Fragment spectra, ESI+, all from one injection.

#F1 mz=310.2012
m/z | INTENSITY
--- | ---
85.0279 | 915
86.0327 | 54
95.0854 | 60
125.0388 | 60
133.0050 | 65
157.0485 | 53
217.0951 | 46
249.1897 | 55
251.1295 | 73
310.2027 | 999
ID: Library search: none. Formula candidates: C17H28NO4+ (33% of fragment height). By mass alone: 95.0854 C7H11+, 85.0279 C4H5O2+. Eluted at 247 s.

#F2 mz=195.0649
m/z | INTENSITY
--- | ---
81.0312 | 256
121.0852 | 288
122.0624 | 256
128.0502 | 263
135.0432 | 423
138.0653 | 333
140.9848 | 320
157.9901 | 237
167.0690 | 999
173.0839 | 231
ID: Ion formula C10H11O4+; adduct and structure open. Eluted at 254 s.

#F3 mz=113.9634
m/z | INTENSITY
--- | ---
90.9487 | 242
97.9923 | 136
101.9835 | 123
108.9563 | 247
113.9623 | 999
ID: Likely inorganic or metal-containing ion. (p = 0.65). Eluted at 253 s.

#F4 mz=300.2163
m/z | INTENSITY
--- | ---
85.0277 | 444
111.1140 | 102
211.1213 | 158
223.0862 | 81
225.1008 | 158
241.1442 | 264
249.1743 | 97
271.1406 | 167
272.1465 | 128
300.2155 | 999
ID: Best ion formula, uncertain: C16H30NO4+. Eluted at 253 s.

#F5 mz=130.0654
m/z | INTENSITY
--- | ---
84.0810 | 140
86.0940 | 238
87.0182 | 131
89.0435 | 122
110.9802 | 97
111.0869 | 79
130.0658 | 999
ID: Best ion formula, uncertain: C9H8N+. A better scan would help confirm this. Eluted at 251 s.

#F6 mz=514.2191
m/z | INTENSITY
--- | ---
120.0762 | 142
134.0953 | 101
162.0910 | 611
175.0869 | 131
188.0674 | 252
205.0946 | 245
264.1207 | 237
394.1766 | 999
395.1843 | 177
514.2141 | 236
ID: Best ion formula, uncertain: C26H32N3O8+. A better scan would help confirm this. (p = 0.75). Eluted at 246 s.
Annotated peaks: m/z 514.2141 precursor | m/z 395.1843 C24H27O5+ | m/z 175.0869 C10H11N2O+ | m/z 162.0910 C10H12NO+ | m/z 134.0953 C9H12N+ | m/z 120.0762 C3H10N3O2+

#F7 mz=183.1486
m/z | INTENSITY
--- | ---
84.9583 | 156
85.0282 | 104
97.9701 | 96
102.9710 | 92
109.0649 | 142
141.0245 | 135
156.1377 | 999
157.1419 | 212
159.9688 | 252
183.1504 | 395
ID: Ion C10H19N2O+, likely [M+H]+ of C10H18N2O; structure open. A better scan would help confirm this. (p = 0.86). Eluted at 250 s.
Annotated peaks: m/z 183.1504 precursor | m/z 156.1377 C9H18NO+ (HCN lost) | m/z 109.0649 C7H9O+ (C3H10N2 lost)

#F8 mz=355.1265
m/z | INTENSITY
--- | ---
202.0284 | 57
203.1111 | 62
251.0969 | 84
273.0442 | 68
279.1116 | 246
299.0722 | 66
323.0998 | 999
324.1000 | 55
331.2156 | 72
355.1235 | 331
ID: Best ion formula, uncertain: C17H20N2NaO5+. A better scan would help confirm this. (p = 0.75). Eluted at 248 s.
Annotated peaks: m/z 355.1235 precursor | m/z 323.0998 C16H16N2NaO4+ (CH4O lost) | m/z 279.1116 C17H15N2O2+ (H5NaO3 lost)

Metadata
Sample origin: Homo sapiens
Acquired on: maXis 4G
Preparation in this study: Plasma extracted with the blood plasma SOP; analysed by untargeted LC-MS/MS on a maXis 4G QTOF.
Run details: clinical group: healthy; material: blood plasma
Data set: Nobel twin study blood plasma
